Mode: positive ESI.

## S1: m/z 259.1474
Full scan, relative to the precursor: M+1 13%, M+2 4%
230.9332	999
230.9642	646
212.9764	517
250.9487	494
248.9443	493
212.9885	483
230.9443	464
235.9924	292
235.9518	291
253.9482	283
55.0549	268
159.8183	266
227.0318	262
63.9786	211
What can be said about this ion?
Reads as inorganic or metal-containing ion. This scan alone may not settle the call. Observed at 1190 s. Collision energy 35.

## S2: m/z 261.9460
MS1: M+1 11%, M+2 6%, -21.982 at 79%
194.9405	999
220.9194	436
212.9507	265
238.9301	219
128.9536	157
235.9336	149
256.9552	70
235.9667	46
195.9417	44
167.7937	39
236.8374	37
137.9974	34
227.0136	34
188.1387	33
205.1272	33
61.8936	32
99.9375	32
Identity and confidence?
Reads as inorganic or metal-containing ion. Observed at 1195 s. Collision energy 35.

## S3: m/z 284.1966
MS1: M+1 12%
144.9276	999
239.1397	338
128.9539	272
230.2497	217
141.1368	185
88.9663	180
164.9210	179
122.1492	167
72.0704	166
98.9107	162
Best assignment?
Reads as inorganic or metal-containing ion. This scan alone may not settle the call. Observed at 1189 s. Collision energy 35.

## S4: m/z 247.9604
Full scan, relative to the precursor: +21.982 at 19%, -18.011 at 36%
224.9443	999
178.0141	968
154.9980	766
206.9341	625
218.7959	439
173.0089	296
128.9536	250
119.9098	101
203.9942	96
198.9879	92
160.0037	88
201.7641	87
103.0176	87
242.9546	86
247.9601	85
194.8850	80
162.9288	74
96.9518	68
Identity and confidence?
Reads as inorganic or metal-containing ion. Observed at 1198 s. Collision energy 35.

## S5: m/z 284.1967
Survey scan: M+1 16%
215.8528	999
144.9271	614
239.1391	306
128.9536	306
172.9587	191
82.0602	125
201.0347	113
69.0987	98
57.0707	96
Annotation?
Reads as inorganic or metal-containing ion. This scan alone may not settle the call. Observed at 1200 s. Collision energy 35.

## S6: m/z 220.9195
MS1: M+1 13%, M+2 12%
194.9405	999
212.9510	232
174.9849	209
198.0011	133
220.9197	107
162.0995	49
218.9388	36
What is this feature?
Reads as inorganic or metal-containing ion. Observed at 1194 s. Collision energy 35.

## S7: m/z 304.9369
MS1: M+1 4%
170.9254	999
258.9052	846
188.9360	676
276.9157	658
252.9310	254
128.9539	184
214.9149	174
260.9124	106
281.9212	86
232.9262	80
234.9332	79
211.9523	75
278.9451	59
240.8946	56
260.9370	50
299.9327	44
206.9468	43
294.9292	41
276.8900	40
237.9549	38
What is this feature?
Reads as inorganic or metal-containing ion. Observed at 1200 s. Collision energy 35.

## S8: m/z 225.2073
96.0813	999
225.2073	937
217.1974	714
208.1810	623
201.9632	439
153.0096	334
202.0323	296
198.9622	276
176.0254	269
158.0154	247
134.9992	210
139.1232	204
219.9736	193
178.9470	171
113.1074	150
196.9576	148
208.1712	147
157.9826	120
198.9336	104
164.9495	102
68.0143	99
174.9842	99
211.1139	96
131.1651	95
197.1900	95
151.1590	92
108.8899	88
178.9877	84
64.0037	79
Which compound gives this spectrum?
Best ion formula, uncertain: C12H25N4+. The call may need more than this one scan. Much of the strong signal is not assigned to this ion. The spectrum may be mixed. Observed at 1191 s. Collision energy 35.

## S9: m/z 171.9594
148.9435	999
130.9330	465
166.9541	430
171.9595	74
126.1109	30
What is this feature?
Reads as inorganic or metal-containing ion. Observed at 1199 s. Collision energy 35.

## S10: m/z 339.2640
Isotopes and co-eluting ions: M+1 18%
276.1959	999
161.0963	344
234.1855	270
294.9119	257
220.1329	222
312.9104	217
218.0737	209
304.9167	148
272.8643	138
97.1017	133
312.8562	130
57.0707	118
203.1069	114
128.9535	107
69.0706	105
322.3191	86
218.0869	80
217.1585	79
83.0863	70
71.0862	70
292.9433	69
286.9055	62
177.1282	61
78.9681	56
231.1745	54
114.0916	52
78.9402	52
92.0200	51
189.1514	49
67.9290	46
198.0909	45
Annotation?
Best ion formula, uncertain: C19H35N2O3+. This scan alone may not settle the call. Observed at 1194 s. Collision energy 35.
Peaks: 57.0707: C4H9+; 69.0706: C5H9+; 71.0862: C5H11+; 83.0863: C6H11+; 97.1017: C7H13+; 114.0916: C6H12NO+; 161.0963: C11H13O+; 177.1282: C12H17O+; 231.1745: C16H23O+; 234.1855: C15H24NO+; 276.1959: C17H26NO2+

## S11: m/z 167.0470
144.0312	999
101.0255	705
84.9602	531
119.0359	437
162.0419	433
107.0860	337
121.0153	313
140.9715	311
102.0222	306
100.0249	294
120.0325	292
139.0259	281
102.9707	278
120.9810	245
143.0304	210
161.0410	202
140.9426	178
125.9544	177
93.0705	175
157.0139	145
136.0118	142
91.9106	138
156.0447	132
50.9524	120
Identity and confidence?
Formula: undetermined. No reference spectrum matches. The spectrum may be mixed. Observed at 1188 s. Collision energy 35.

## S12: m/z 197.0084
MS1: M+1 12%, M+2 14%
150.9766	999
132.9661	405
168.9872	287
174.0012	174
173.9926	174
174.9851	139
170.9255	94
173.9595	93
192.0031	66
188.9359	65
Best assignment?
Reads as inorganic or metal-containing ion. Observed at 1193 s. Collision energy 35.

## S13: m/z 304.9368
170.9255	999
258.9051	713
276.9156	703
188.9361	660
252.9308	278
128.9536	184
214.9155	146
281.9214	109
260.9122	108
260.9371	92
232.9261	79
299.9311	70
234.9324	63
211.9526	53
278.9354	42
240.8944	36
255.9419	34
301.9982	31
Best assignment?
Reads as inorganic or metal-containing ion. Observed at 1189 s. Collision energy 35.

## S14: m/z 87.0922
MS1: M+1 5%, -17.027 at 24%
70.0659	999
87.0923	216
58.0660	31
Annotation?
Likely formula C4H10N2 ([M+H]+, ion C4H11N2+). Observed at 1187 s. Collision energy 35.
Peaks: 70.0659: C4H8N+; 87.0923: precursor
Chance of each structure for C4H10N2 [M+H]+: 2-methylprop-1-ene-1,1-diamine, CC(C)=C(N)N (0.11); 1-imino-2-methylpropan-2-amine, CC(C)(N)C=N (0.04); but-3-ene-1,1-diamine, C=CCC(N)N (0.04); 2-(methylideneamino)propan-2-amine, C=NC(C)(C)N (0.04); pyrrolidin-3-amine, NC1CCNC1 (0.03); none of these (0.74)

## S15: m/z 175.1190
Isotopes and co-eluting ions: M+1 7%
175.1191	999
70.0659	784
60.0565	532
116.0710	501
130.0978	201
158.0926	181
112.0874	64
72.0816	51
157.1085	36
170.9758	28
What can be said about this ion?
Tentatively Arginine, NC(N)=NCCCC(N)C(=O)O (C6H14N4O2, [M+H]+). Likely class: Carboxylic acids and derivatives. Observed at 1196 s. Collision energy 35.
Peaks: 70.0659: C4H8N+; 72.0816: C4H10N+; 112.0874: C5H10N3+; 116.0710: C5H10NO2+; 130.0978: C5H12N3O+; 157.1085: C6H13N4O+; 158.0926: C6H12N3O2+; 175.1191: precursor
Chance of each structure for C6H14N4O2 [M+H]+: Arginine, NC(N)=NCCCC(N)C(=O)O (0.70); none of these (0.30)

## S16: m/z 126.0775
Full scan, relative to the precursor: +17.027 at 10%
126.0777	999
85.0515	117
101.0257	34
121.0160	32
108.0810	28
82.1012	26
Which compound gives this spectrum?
Composition C4H8N5+; not identified further. Observed at 1193 s. Collision energy 35.

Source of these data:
Instrument: Q Exactive
Study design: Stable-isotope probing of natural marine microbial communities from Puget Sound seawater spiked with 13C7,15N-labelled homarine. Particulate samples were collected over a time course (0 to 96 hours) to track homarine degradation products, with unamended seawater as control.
This injection: method: HILIC positive mode DDA; setting: Puget Sound seawater, 8 m depth, summer; latitude and longitude as deposited: 48.15 N, 123.01 W; dose: 90 nM; material: marine particulate matter on filter; time: 12 hours; treatment: 13C7,15N-labelled homarine
Project: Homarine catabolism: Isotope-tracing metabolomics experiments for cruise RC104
